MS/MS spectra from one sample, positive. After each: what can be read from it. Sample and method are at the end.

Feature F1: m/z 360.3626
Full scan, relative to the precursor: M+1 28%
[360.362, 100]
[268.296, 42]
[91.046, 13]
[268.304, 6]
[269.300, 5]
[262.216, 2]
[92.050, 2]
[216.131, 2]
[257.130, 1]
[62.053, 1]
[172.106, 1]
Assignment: Likely Cetalkonium, CCCCCCCCCCCCCCCC[N+](C)(C)Cc1ccccc1 or a close isomer (C25H46N, [M]+). This scan alone may not settle the call. Estimated probability 0.77. Elutes at 8.9 min. Energy setting: 15.
Candidates for C25H46N [M]+, with the chance of each: Cetalkonium, CCCCCCCCCCCCCCCC[N+](C)(C)Cc1ccccc1 77%; none of these 23%
Assigned peaks: 268.296 C18H38N+; 360.362 precursor

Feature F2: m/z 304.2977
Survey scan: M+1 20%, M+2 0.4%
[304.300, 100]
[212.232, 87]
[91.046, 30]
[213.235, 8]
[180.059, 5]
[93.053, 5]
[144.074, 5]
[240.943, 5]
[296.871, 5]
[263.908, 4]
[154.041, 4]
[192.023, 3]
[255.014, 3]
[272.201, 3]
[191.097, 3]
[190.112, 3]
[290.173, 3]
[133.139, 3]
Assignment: The ion is C21H38N+. This scan alone may not settle the call. Some main peaks are unassigned, so the spectrum may be mixed. Elutes at 8.9 min. Energy setting: 15.

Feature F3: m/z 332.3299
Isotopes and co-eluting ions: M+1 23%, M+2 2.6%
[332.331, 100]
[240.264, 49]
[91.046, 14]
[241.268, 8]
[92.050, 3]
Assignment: The ion is C23H42N+. This scan alone may not settle the call. Elutes at 8.8 min. Energy setting: 15.

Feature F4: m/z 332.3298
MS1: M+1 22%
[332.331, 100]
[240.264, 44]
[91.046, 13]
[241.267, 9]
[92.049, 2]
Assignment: The ion is C23H42N+. This scan alone may not settle the call. Elutes at 8.8 min. Energy setting: 15.

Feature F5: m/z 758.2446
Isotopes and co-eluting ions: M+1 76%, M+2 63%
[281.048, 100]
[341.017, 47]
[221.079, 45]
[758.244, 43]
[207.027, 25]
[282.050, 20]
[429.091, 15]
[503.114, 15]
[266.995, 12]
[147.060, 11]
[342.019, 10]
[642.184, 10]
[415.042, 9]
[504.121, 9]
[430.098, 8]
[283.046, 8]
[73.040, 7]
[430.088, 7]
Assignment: Reads as siloxane background ion. This scan alone may not settle the call. Estimated probability 0.93. Elutes at 8.8 min. Energy setting: 15.

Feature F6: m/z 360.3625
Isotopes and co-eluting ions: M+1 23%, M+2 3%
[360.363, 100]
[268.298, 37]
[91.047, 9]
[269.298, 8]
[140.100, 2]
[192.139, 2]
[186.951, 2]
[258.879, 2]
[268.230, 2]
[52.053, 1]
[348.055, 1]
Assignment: Likely Cetalkonium, CCCCCCCCCCCCCCCC[N+](C)(C)Cc1ccccc1 or a close isomer (C25H46N, [M]+). This scan alone may not settle the call. Estimated probability 0.77. Elutes at 8.8 min. Energy setting: 15.
Candidates for C25H46N [M]+, with the chance of each: Cetalkonium, CCCCCCCCCCCCCCCC[N+](C)(C)Cc1ccccc1 77%; none of these 23%
Assigned peaks: 268.298 C18H38N+; 360.363 precursor

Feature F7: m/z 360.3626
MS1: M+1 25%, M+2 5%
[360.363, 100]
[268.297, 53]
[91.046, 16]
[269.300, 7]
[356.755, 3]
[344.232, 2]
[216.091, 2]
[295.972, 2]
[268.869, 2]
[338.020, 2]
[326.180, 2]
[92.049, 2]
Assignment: Likely Cetalkonium, CCCCCCCCCCCCCCCC[N+](C)(C)Cc1ccccc1 or a close isomer (C25H46N, [M]+). This scan alone may not settle the call. Estimated probability 0.77. Elutes at 8.8 min. Energy setting: 15.
Candidates for C25H46N [M]+, with the chance of each: Cetalkonium, CCCCCCCCCCCCCCCC[N+](C)(C)Cc1ccccc1 77%; none of these 23%
Assigned peaks: 268.297 C18H38N+; 360.363 precursor

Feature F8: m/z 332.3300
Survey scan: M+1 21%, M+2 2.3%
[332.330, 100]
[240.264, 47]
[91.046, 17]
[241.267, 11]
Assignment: The ion is C23H42N+. This scan alone may not settle the call. Elutes at 8.9 min. Energy setting: 15.

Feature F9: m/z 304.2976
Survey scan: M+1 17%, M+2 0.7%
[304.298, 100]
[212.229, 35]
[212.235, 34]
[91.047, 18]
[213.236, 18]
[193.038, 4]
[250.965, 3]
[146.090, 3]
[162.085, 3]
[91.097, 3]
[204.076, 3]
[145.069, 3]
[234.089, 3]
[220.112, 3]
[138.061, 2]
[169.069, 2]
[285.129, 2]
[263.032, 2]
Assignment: The ion is C21H38N+. This scan alone may not settle the call. Elutes at 8.9 min. Energy setting: 15.

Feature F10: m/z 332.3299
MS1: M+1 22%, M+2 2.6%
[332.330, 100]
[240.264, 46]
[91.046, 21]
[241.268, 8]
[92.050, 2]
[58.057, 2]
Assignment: The ion is C23H42N+. This scan alone may not settle the call. Elutes at 8.8 min. Energy setting: 15.

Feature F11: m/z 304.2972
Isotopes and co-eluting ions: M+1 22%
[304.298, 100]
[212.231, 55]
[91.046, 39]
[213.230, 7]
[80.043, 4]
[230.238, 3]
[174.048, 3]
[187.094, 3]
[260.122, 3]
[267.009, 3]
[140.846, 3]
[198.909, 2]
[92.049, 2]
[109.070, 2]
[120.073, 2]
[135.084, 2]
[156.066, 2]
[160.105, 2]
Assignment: The ion is C21H38N+. Elutes at 8.8 min. Energy setting: 15.

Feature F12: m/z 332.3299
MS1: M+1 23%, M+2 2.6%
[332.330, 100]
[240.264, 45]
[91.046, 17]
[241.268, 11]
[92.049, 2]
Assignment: The ion is C23H42N+. This scan alone may not settle the call. Elutes at 8.8 min. Energy setting: 15.

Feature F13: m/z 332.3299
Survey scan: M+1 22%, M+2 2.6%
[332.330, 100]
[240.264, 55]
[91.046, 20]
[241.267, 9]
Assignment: The ion is C23H42N+. This scan alone may not settle the call. Elutes at 8.9 min. Energy setting: 15.

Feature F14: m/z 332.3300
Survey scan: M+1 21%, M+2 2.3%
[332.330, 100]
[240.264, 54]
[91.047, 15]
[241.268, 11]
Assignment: The ion is C23H42N+. This scan alone may not settle the call. Elutes at 8.9 min. Energy setting: 15.

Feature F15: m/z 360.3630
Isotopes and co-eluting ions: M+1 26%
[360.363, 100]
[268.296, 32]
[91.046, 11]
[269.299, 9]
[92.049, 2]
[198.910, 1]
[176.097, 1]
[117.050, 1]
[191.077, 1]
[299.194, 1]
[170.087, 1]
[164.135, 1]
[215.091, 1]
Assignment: Tentatively Cetalkonium, CCCCCCCCCCCCCCCC[N+](C)(C)Cc1ccccc1 or a related isomer (C25H46N, [M]+). Estimated probability 0.65. Elutes at 8.9 min. Energy setting: 15.
Candidates for C25H46N [M]+, with the chance of each: Cetalkonium, CCCCCCCCCCCCCCCC[N+](C)(C)Cc1ccccc1 65%; none of these 35%
Assigned peaks: 268.296 C18H38N+; 360.363 precursor

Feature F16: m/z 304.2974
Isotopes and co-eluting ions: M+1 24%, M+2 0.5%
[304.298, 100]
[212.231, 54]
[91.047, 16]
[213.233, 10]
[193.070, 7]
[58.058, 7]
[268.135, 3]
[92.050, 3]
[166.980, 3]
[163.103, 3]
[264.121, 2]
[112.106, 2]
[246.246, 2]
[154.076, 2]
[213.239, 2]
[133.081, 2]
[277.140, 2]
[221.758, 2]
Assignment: The ion is C21H38N+. This scan alone may not settle the call. Elutes at 8.8 min. Energy setting: 15.

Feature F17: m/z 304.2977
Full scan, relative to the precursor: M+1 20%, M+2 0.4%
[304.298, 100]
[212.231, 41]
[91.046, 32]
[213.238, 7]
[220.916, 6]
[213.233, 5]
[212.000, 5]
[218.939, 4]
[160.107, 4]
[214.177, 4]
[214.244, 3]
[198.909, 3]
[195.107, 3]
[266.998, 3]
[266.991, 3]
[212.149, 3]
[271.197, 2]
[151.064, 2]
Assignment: The ion is C21H38N+. This scan alone may not settle the call. Elutes at 8.8 min. Energy setting: 15.

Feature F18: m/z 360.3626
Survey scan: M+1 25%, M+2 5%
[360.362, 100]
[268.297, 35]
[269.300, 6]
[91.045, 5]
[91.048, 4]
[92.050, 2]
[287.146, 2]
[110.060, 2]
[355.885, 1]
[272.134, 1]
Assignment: Tentatively Cetalkonium, CCCCCCCCCCCCCCCC[N+](C)(C)Cc1ccccc1 or a related isomer (C25H46N, [M]+). Estimated probability 0.64. Elutes at 8.8 min. Energy setting: 15.
Candidates for C25H46N [M]+, with the chance of each: Cetalkonium, CCCCCCCCCCCCCCCC[N+](C)(C)Cc1ccccc1 64%; none of these 36%
Assigned peaks: 268.297 C18H38N+; 360.362 precursor

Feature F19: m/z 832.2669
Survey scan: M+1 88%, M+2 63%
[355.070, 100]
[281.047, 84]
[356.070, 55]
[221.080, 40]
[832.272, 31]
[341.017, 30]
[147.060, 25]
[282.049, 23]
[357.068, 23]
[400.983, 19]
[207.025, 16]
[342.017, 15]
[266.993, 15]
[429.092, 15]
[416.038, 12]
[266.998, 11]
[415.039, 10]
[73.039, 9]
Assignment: Reads as siloxane background ion. Estimated probability 0.95. Elutes at 8.8 min. Energy setting: 15.

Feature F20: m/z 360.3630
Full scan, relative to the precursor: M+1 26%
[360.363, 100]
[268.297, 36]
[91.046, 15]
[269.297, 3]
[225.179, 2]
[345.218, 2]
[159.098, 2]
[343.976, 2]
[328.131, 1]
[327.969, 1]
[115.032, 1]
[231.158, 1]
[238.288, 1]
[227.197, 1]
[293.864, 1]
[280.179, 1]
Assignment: Likely Cetalkonium, CCCCCCCCCCCCCCCC[N+](C)(C)Cc1ccccc1 or a close isomer (C25H46N, [M]+). This scan alone may not settle the call. Estimated probability 0.77. Elutes at 8.9 min. Energy setting: 15.
Candidates for C25H46N [M]+, with the chance of each: Cetalkonium, CCCCCCCCCCCCCCCC[N+](C)(C)Cc1ccccc1 77%; none of these 23%
Assigned peaks: 268.297 C18H38N+; 360.363 precursor

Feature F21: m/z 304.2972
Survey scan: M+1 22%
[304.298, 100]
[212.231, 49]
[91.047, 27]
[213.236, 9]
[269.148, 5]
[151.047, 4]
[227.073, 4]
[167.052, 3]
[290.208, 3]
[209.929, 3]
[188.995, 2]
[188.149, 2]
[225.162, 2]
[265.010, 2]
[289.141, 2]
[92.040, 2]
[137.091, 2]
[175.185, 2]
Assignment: The ion is C21H38N+. This scan alone may not settle the call. Elutes at 8.8 min. Energy setting: 15.

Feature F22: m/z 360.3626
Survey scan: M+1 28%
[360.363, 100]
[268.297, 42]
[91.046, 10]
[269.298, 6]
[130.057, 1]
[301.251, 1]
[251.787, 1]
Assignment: Likely Cetalkonium, CCCCCCCCCCCCCCCC[N+](C)(C)Cc1ccccc1 or a close isomer (C25H46N, [M]+). This scan alone may not settle the call. Estimated probability 0.77. Elutes at 8.8 min. Energy setting: 15.
Candidates for C25H46N [M]+, with the chance of each: Cetalkonium, CCCCCCCCCCCCCCCC[N+](C)(C)Cc1ccccc1 77%; none of these 23%
Assigned peaks: 268.297 C18H38N+; 360.363 precursor

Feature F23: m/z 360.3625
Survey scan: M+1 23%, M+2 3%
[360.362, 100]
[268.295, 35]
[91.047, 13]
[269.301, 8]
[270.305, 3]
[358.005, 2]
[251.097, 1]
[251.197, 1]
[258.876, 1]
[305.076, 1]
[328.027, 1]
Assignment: Tentative composition C25H46N+. This scan alone may not settle the call. Elutes at 8.8 min. Energy setting: 15.

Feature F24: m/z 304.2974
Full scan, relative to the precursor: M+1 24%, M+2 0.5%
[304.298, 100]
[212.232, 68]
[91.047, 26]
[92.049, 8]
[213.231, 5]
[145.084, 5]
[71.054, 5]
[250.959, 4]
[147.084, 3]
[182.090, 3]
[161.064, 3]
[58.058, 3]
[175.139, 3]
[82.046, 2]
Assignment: The ion is C21H38N+. This scan alone may not settle the call. Elutes at 8.8 min. Energy setting: 15.

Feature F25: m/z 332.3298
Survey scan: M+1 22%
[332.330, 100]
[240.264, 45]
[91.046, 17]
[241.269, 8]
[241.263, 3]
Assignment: The ion is C23H42N+. This scan alone may not settle the call. Elutes at 8.8 min. Energy setting: 15.

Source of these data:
MS platform: Waters SYNAPT G2-S
